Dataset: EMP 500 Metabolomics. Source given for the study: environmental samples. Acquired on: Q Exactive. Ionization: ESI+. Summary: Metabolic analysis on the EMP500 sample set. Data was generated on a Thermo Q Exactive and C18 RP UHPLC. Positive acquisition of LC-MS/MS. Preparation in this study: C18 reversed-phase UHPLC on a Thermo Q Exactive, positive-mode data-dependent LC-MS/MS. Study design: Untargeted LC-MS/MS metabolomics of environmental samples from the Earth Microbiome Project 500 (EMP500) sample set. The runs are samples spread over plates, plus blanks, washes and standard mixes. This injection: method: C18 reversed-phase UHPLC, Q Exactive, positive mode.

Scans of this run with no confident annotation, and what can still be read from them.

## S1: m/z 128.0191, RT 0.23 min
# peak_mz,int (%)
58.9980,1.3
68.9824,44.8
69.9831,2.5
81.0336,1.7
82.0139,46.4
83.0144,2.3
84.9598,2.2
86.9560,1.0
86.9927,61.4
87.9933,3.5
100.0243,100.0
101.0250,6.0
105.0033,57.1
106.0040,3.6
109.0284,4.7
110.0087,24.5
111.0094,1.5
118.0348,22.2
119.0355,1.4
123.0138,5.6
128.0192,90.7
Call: Likely magnesium adduct ion: MgC3H6NO3+. (p = 0.73)

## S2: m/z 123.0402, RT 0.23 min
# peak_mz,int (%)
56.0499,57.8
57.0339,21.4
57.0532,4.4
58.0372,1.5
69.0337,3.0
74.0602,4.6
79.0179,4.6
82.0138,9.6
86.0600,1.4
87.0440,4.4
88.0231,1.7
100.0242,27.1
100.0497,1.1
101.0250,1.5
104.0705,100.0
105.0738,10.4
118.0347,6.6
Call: Likely magnesium adduct ion: MgC4H7N2O+. A better scan would help confirm this. (p = 0.85)

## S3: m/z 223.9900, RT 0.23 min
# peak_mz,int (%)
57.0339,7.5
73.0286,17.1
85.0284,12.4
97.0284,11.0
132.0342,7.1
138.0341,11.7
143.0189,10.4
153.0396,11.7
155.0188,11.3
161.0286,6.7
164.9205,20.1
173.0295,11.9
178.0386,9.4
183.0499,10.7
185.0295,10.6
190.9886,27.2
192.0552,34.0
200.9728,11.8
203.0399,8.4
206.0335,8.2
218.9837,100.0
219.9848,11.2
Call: Reads as inorganic or metal-containing ion. A better scan would help confirm this. (p = 0.78)

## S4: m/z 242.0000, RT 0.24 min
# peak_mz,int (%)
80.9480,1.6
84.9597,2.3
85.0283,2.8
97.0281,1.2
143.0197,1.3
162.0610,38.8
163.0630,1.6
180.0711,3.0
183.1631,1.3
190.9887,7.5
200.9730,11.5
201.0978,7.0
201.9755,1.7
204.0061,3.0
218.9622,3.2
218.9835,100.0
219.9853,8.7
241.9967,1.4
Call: Reads as inorganic or metal-containing ion. (p = 0.80)

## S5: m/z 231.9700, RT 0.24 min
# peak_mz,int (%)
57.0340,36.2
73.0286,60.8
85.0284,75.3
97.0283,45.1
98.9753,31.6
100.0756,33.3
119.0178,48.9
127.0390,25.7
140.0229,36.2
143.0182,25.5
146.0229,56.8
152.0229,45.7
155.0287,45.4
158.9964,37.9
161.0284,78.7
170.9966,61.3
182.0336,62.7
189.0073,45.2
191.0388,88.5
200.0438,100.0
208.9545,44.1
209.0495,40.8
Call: Reads as inorganic or metal-containing ion. A better scan would help confirm this. (p = 0.78)

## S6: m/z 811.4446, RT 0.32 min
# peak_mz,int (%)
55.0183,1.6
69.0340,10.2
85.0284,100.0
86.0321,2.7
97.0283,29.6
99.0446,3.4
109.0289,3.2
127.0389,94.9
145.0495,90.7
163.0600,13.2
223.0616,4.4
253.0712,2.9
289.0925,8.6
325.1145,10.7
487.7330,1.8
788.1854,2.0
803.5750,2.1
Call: Tentative composition C42H67O15+. (p = 0.78).
Peak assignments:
  69.0340 C4H5O+
  85.0284 C4H5O2+
  97.0283 C5H5O2+
  127.0389 C6H7O3+
  145.0495 C6H9O4+
  163.0600 C6H11O5+
  289.0925 C12H17O8+

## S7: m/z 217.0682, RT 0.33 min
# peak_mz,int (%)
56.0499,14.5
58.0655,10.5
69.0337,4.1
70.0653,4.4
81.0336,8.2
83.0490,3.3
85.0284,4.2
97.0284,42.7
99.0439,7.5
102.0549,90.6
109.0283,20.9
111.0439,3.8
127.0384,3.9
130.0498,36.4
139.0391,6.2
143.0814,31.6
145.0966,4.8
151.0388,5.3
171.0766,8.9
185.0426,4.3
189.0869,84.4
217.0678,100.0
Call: The ion is C7H14NaO6+. A better scan would help confirm this. Much of the strong signal is not assigned to this ion.

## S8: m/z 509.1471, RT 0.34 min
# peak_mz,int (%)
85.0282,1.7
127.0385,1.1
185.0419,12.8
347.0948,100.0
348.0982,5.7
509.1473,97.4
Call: C18H30NaO15+; most likely C18H30O15 as [M+Na]+. No structure assigned. Class: Organooxygen compounds. (p = 0.85).
Peak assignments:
  185.0419 C6H10NaO5+
  347.0948 C12H20NaO10+
  509.1473 C18H30NaO15+ (precursor)

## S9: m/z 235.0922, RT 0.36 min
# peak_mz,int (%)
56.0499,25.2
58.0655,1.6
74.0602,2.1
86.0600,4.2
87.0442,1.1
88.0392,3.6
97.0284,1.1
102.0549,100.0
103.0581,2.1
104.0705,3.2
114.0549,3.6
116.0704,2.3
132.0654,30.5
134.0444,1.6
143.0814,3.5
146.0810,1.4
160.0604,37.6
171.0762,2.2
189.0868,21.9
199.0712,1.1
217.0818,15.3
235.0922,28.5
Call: [M+H]+ of C8H14N2O6, probably Ethylenediaminetriacetic acid, O=C(O)CNCCN(CC(=O)O)CC(=O)O. (p = 0.71).
Peak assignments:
  56.0499 C3H6N+
  86.0600 C4H8NO+
  102.0549 C4H8NO2+
  132.0654 C5H10NO3+
  160.0604 C6H10NO4+
  189.0868 C7H13N2O4+
  217.0818 C8H13N2O5+
  235.0922 C8H15N2O6+ (precursor)
Structure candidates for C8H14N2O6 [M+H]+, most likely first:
  Ethylenediaminetriacetic acid, O=C(O)CNCCN(CC(=O)O)CC(=O)O: 71%
  none of these: 29%

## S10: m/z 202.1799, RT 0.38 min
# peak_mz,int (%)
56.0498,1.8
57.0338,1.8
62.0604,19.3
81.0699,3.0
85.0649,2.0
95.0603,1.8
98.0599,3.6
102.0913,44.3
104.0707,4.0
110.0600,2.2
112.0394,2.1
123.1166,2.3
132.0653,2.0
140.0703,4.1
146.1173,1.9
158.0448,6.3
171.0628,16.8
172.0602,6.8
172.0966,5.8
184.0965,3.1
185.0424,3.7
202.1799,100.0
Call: C11H24NO2+; most likely C11H23NO2 as [M+H]+. No structure assigned. (p = 0.83).
Peak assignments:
  56.0498 C3H6N+
  62.0604 C2H8NO+
  81.0699 C6H9+
  85.0649 C5H9O+
  98.0599 C5H8NO+
  102.0913 C5H12NO+
  104.0707 C4H10NO2+
  123.1166 C9H15+
  146.1173 C7H16NO2+
  202.1799 C11H24NO2+ (precursor)
Structure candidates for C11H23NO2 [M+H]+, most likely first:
  4-Hydroxy-1-(2-hydroxyethyl)-2,2,6,6-tetramethylpiperidine, CC1(C)CC(O)CC(C)(C)N1CCO: 20%
  none of these: 80%

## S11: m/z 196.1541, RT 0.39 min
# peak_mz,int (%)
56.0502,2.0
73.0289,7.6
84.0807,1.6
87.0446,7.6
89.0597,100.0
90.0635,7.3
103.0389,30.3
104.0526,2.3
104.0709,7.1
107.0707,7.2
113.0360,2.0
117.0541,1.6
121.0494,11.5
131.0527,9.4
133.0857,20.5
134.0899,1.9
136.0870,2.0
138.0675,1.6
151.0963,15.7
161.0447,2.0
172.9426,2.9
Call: Tentatively 2-[2-(2-Ethoxyethoxy)ethoxy]ethanol, CCOCCOCCOCCO or a related isomer (C8H18O4, [M+NH4]+). (p = 0.65).
Peak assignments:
  73.0289 C3H5O2+
  87.0446 C4H7O2+
  89.0597 C4H9O2+
  103.0389 C4H7O3+
  107.0707 C4H11O3+
  151.0963 C6H15O4+
Structure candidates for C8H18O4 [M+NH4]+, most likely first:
  2-[2-(2-Ethoxyethoxy)ethoxy]ethanol, CCOCCOCCOCCO: 44%
  none of these: 56%

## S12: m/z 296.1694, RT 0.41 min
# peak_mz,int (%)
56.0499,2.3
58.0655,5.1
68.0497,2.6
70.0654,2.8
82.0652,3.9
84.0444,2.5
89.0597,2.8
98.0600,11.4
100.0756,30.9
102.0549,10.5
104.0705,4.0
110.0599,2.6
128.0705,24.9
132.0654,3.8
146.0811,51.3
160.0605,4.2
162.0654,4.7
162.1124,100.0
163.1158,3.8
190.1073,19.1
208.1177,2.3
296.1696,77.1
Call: C11H23N5NaO3+; most likely C11H23N5O3 as [M+Na]+. No structure assigned. This ion alone may not settle the call. (p = 0.76).
Peak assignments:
  58.0655 C3H8N+
  98.0600 C5H8NO+
  100.0756 C5H10NO+
  102.0549 C4H8NO2+
  104.0705 C4H10NO2+
  128.0705 C6H10NO2+
  146.0811 C6H12NO3+
  162.0654 C8H8N3O+
  162.1124 C7H16NO3+
  296.1696 C11H23N5NaO3+ (precursor)

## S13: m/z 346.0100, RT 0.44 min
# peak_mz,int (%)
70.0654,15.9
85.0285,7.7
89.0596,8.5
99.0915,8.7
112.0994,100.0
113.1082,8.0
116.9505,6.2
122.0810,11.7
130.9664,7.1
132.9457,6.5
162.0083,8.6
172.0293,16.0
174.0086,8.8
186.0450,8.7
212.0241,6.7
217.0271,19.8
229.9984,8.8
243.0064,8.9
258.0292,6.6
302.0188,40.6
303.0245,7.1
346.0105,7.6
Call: Low-mass fragments fit 122.0810 C4H12NO3+, 99.0915 C5H11N2+, 89.0596 C4H9O2+, 85.0285 C4H5O2+, 70.0654 C4H8N+. Often a marker: 70.0654 (proline immonium); isomers are possible.

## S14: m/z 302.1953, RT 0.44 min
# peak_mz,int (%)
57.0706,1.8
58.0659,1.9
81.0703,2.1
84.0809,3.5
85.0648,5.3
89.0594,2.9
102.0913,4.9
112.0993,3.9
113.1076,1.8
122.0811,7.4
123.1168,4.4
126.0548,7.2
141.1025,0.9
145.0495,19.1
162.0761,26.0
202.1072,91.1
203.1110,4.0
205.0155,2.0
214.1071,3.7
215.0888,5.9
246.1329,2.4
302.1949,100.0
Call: [M+H]+ of C15H27NO5, probably CC1(C)CC(O)CC(C)(C)N1CCOC(=O)CCC(=O)O. (p = 0.72).
Peak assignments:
  85.0648 C5H9O+
  102.0913 C5H12NO+
  122.0811 C4H12NO3+
  123.1168 C9H15+
  126.0548 C6H8NO2+
  145.0495 C6H9O4+
  162.0761 C6H12NO4+
  202.1072 C9H16NO4+
  214.1071 C10H16NO4+
  302.1949 C15H28NO5+ (precursor)
Structure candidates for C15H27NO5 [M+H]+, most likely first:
  CC1(C)CC(O)CC(C)(C)N1CCOC(=O)CCC(=O)O: 72%
  none of these: 28%

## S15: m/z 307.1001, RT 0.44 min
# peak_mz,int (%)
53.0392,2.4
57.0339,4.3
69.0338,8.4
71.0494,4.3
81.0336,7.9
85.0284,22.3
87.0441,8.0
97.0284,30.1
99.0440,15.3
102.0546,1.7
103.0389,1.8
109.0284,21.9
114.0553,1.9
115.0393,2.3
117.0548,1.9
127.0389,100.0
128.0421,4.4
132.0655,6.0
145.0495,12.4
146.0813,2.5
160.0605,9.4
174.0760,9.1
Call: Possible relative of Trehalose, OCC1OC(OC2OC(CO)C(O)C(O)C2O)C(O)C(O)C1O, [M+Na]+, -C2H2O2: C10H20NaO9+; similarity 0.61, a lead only. Low-mass fragments fit 160.0605 C6H10NO4+, 145.0495 C6H9O4+, 132.0655 C5H10NO3+, 127.0389 C6H7O3+, 109.0284 C6H5O2+, 99.0440 C5H7O2+, 97.0284 C5H5O2+, 87.0441 C4H7O2+, 85.0284 C4H5O2+, 81.0336 C5H5O+, 69.0338 C4H5O+.
